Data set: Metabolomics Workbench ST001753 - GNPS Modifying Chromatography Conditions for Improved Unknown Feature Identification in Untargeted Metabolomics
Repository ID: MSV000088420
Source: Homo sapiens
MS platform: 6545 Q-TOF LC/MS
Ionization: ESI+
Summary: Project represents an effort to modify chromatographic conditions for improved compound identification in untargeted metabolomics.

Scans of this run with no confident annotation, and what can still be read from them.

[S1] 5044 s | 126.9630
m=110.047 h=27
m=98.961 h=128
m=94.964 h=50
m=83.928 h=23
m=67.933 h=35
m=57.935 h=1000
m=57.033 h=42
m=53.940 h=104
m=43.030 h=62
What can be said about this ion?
Reads as inorganic or metal-containing ion.

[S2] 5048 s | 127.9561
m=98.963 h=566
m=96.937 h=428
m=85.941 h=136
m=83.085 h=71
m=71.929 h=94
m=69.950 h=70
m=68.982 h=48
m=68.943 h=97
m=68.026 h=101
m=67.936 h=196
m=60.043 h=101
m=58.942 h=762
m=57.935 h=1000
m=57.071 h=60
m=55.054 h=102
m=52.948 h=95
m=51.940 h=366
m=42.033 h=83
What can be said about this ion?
Reads as inorganic or metal-containing ion.

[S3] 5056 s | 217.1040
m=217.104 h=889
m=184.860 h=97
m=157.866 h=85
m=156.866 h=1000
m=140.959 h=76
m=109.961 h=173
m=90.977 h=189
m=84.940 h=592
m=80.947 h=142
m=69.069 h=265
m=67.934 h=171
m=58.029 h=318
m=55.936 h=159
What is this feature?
Not annotated.

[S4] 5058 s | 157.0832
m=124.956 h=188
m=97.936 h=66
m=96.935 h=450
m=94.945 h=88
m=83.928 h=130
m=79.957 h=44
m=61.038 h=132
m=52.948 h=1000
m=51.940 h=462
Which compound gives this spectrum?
Reads as inorganic or metal-containing ion.

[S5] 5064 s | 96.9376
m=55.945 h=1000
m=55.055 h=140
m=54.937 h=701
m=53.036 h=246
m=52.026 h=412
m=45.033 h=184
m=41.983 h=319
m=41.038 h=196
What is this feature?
Reads as inorganic or metal-containing ion.

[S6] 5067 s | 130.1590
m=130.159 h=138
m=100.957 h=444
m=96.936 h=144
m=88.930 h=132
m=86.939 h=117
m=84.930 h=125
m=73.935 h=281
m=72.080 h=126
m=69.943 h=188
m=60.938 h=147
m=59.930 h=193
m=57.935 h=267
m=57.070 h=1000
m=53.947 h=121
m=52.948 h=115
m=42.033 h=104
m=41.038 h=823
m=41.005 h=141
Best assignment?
Ion formula C8H20N+; adduct and structure open. Some main peaks are unassigned, so the spectrum may be mixed.

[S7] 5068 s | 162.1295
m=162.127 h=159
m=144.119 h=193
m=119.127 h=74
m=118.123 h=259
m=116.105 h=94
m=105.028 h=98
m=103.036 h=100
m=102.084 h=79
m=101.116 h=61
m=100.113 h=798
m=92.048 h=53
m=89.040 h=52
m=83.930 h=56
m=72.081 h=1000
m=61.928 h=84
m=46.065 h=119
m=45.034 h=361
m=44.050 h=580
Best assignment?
Mass differences fit H2O to 144.119. By mass alone: 72.081 C4H10N+, 46.065 C2H8N+, 44.050 C2H6N+.

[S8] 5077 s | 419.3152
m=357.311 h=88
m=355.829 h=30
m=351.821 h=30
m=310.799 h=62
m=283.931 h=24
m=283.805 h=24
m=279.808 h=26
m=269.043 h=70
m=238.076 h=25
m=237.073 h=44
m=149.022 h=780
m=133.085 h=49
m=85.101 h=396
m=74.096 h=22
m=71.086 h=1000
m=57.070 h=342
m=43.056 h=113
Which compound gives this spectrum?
Tentative composition C26H43O4+. The call may need more than this one scan.
Peak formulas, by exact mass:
- 57.070: C4H9+
- 71.086: C5H11+
- 85.101: C6H13+

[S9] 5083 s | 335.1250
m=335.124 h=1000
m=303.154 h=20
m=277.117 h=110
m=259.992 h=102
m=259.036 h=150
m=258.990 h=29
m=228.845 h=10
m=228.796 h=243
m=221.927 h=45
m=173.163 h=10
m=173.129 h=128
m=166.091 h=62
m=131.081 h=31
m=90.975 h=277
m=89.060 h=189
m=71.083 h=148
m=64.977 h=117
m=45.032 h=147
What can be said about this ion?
By mass alone: 131.081 C5H11N2O2+, 89.060 C4H9O2+, 45.032 C2H5O+.

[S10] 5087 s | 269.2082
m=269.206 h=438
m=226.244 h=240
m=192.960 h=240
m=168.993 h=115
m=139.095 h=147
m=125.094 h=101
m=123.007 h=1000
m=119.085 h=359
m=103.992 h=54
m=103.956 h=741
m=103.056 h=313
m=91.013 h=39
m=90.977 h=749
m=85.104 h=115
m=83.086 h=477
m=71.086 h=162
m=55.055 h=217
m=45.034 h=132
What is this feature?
By mass alone: 55.055 C4H7+, 45.034 C2H5O+.

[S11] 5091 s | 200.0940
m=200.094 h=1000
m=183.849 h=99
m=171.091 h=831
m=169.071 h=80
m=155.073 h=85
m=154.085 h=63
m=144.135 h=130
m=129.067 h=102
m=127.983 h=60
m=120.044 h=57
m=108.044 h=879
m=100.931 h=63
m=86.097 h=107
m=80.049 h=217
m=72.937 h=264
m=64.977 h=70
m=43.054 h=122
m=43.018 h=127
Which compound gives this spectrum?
By mass alone: 171.091 C11H11N2+, 86.097 C5H12N+, 80.049 C5H6N+, 43.054 C3H7+.

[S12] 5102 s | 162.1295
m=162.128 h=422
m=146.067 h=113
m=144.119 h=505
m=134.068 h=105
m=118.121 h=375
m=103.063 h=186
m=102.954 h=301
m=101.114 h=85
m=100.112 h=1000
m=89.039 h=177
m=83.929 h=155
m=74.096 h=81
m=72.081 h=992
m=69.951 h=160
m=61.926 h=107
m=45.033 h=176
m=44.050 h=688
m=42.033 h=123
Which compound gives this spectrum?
Mass differences fit H2O to 144.119. By mass alone: 100.112 C6H14N+, 89.039 C7H5+, 74.096 C4H12N+, 72.081 C4H10N+, 44.050 C2H6N+.

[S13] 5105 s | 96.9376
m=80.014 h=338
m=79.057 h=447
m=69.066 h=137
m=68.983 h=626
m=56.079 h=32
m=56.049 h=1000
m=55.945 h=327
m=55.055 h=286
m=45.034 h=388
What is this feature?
Unassigned.

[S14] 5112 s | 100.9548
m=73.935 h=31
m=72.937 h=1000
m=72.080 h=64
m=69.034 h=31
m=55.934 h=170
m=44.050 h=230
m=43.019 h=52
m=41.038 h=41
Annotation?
Mass differences fit CH3NO to 55.934.

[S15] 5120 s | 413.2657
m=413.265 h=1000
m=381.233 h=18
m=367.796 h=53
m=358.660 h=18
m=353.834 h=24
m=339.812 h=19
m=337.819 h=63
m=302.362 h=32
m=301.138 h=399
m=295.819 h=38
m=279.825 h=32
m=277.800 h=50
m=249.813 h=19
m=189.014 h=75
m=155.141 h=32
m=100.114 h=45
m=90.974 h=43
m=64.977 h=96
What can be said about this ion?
Tentative composition C24H38NaO4+.

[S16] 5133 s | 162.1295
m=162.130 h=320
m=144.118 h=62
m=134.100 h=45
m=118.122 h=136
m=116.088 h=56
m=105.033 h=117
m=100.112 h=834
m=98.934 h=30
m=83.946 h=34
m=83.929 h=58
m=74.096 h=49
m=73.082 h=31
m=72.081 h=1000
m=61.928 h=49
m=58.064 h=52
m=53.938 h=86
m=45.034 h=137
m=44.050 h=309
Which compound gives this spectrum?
By mass alone: 100.112 C6H14N+, 72.081 C4H10N+, 58.064 C3H8N+, 44.050 C2H6N+.

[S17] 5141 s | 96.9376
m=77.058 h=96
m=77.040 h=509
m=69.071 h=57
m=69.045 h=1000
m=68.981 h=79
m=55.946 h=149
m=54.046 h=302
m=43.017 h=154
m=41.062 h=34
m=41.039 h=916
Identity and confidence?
Unassigned.

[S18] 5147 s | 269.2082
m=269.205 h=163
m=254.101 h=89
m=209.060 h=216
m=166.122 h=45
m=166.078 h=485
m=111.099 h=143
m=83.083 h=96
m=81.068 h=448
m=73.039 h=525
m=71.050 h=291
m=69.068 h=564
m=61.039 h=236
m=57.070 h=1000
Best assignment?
By mass alone: 57.070 C4H9+.

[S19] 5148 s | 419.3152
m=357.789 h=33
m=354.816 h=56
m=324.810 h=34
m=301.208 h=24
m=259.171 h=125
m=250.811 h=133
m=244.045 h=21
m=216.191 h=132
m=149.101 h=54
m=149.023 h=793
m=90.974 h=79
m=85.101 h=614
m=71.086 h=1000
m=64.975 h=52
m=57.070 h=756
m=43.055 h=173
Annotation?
Tentative composition C26H43O4+. The call may need more than this one scan.
Peak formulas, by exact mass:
- 57.070: C4H9+
- 71.086: C5H11+
- 85.101: C6H13+
- 149.023: C8H5O3+

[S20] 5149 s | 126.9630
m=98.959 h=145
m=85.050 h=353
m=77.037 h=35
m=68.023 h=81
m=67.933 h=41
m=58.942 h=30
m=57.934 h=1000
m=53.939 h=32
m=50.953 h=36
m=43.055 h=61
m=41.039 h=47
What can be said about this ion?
Reads as inorganic or metal-containing ion.

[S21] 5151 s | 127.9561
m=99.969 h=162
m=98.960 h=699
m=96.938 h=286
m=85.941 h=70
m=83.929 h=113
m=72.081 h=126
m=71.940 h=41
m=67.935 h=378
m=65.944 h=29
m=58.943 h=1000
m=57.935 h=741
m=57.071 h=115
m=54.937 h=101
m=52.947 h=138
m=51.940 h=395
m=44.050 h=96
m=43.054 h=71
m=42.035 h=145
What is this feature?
Reads as inorganic or metal-containing ion.

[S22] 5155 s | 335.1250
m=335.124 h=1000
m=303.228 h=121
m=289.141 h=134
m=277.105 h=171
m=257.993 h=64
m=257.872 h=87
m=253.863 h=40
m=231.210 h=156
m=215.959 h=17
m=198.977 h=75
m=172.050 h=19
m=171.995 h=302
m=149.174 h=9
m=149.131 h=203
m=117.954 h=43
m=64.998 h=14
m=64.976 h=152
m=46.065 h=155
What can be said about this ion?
By mass alone: 149.131 C11H17+, 46.065 C2H8N+.

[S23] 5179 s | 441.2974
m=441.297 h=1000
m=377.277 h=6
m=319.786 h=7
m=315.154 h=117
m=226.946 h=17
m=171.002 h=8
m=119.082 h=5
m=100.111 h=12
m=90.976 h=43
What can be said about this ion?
Tentative composition C26H42NaO4+. The call may need more than this one scan.

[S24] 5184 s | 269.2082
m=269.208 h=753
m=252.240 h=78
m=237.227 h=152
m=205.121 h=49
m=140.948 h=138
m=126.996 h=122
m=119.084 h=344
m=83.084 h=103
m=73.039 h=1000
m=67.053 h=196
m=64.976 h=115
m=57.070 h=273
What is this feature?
By mass alone: 57.070 C4H9+.

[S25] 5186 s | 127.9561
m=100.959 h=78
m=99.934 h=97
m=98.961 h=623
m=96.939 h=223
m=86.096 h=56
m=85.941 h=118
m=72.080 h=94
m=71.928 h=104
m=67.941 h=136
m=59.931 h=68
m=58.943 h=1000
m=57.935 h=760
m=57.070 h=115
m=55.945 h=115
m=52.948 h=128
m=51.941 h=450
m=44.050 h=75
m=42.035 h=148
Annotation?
Reads as inorganic or metal-containing ion.
